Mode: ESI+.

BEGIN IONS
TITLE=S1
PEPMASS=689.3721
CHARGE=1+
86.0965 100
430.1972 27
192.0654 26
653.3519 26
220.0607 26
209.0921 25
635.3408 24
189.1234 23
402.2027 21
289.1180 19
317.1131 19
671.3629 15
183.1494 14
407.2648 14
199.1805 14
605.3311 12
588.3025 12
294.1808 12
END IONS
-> Losses from the precursor: H2O to 671.3629, 2 H2O to 653.3519, 3 H2O to 635.3408. Low-mass fragments fit 86.0965 C5H12N+. Often a marker: 86.0965 (leucine or isoleucine immonium); isomers are possible. No formula scored well. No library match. RT = 2.0 min

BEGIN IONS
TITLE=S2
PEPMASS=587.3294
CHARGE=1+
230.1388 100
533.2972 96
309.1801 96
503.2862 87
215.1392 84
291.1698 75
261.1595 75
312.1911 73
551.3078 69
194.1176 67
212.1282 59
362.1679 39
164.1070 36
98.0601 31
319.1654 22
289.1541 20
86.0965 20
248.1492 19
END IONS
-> Losses from the precursor: 2 H2O to 551.3078, 3 H2O to 533.2972. Low-mass fragments fit 86.0965 C5H12N+. Often a marker: 86.0965 (leucine or isoleucine immonium); isomers are possible. No formula scored well. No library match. RT = 2.1 min

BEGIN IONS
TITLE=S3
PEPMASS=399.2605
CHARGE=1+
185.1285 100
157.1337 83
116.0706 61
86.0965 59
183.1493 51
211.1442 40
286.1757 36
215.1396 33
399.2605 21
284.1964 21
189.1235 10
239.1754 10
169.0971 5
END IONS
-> Tentatively CCC(C)C(N)C(=O)NC(C)C(=O)NC(C(=O)N1CCCC1C(=O)O)C(C)C or a related isomer (C19H34N4O5, [M+H]+). Estimated probability 0.50. RT = 2.1 min.
Annotated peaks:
  399.2605 precursor
  286.1757 C13H24N3O4+ (loss of C6H11NO)
  284.1964 C14H26N3O3+ (loss of C5H9NO2)
  239.1754 C13H23N2O2+ (loss of C6H12N2O3)
  215.1396 C10H19N2O3+ (loss of C9H16N2O2)
  211.1442 C11H19N2O2+ (loss of C8H16N2O3)
  189.1235 C8H17N2O3+
  185.1285 C9H17N2O2+
  183.1493 C10H19N2O+
  169.0971 C8H13N2O2+
  157.1337 C8H17N2O+
  116.0706 C5H10NO2+
  86.0965 C5H12N+

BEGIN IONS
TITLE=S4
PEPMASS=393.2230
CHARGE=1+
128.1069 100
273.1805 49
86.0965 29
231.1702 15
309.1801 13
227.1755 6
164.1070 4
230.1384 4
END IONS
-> C17H33N2O8+; most likely C17H32N2O8 as [M+H]+. No structure assigned. Class: Carboxylic acids and derivatives. Estimated probability 0.86. RT = 2.1 min.
Annotated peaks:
  309.1801 C16H25N2O4+ (loss of CH8O4)
  273.1805 C13H25N2O4+ (loss of C4H8O4)
  231.1702 C11H23N2O3+ (loss of C6H10O5)
  230.1384 C11H20NO4+ (loss of C6H13NO4)
  227.1755 C12H23N2O2+ (loss of C5H10O6)
  164.1070 C10H14NO+
  128.1069 C7H14NO+
  86.0965 C5H12N+

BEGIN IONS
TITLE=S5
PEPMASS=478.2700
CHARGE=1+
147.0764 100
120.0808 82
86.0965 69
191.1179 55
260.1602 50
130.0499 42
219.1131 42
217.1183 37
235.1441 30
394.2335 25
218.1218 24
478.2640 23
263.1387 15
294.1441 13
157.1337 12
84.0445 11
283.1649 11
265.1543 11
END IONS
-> Tentative formulas, best first: C28H36N3O4+ 0.57; C25H40N3O4S+ 0.08. Top candidate: [M+H]+ of C28H35N3O4. Assuming C28H36N3O4+: fragment formulas: 294.1441 C14H20N3O4+, 283.1649 C14H23N2O4+, 265.1543 C14H21N2O3+, 263.1387 C14H19N2O3+, 260.1602 C11H22N3O4+, 235.1441 C13H19N2O2+, 219.1131 C12H15N2O2+, 217.1183 C9H17N2O4+, 191.1179 C11H15N2O+, 157.1337 C8H17N2O+, 147.0764 C5H11N2O3+, 130.0499 C5H8NO3+, 120.0808 C8H10N+, 86.0965 C5H12N+, 84.0445 C4H6NO+. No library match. RT = 2.1 min

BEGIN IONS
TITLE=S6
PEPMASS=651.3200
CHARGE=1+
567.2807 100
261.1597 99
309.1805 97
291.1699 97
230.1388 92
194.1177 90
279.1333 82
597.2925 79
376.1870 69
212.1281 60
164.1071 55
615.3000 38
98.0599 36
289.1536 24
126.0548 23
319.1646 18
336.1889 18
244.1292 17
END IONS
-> C31H47N4O11+; most likely C31H46N4O11 as [M+H]+. No structure assigned. Estimated probability 0.81. RT = 2.1 min.
Annotated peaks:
  615.3000 C31H43N4O9+ (loss of 2 H2O)
  597.2925 C31H41N4O8+ (loss of 3 H2O)
  376.1870 C19H26N3O5+
  319.1646 C17H23N2O4+
  309.1805 C16H25N2O4+
  291.1699 C16H23N2O3+
  289.1536 C16H21N2O3+
  279.1333 C14H19N2O4+
  261.1597 C15H21N2O2+
  244.1292 C10H18N3O4+
  230.1388 C11H20NO4+
  212.1281 C11H18NO3+
  194.1177 C11H16NO2+
  164.1071 C10H14NO+
  126.0548 C6H8NO2+
  98.0599 C5H8NO+

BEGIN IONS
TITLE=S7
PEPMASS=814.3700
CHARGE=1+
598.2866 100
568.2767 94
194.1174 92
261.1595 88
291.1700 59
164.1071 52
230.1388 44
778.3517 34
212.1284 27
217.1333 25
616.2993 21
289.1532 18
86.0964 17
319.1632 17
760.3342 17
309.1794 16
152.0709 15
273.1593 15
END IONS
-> Losses from the precursor: 2 H2O to 778.3517. Low-mass fragments fit 152.0709 C8H10NO2+, 86.0964 C5H12N+. Often a marker: 86.0964 (leucine or isoleucine immonium); isomers are possible. No formula scored well. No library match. RT = 2.1 min

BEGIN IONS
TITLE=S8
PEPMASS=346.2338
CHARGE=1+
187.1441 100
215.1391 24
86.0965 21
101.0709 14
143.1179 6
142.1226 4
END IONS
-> Tentatively Thr-Ile-Leu, CCC(C)C(NC(=O)C(N)C(C)O)C(=O)NC(CC(C)C)C(=O)O or a related isomer (C16H31N3O5, [M+H]+). Estimated probability 0.51. RT = 2.2 min.
Structure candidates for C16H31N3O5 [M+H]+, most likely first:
  Thr-Ile-Leu, CCC(C)C(NC(=O)C(N)C(C)O)C(=O)NC(CC(C)C)C(=O)O (9%)
  Thr-Ile-Ile, CCC(C)C(NC(=O)C(NC(=O)C(N)C(C)O)C(C)CC)C(=O)O (5%)
  Thr-Leu-Leu, CC(C)CC(NC(=O)C(CC(C)C)NC(=O)C(N)C(C)O)C(=O)O (5%)
  Thr-Leu-Ile, CCC(C)C(NC(=O)C(CC(C)C)NC(=O)C(N)C(C)O)C(=O)O (4%)
  other (77%)
Annotated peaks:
  215.1391 C10H19N2O3+ (loss of C6H13NO2)
  187.1441 C9H19N2O2+ (loss of C7H13NO3)
  143.1179 C7H15N2O+
  142.1226 C8H16NO+
  101.0709 C4H9N2O+
  86.0965 C5H12N+

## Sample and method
Organism: Zea mays
MS platform: Q-Exactive
Preparation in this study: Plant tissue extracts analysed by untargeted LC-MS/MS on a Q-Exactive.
Sample metadata: material: seed; time: time point T4; treatment: uninoculated control
Title: Corn Time Laps II
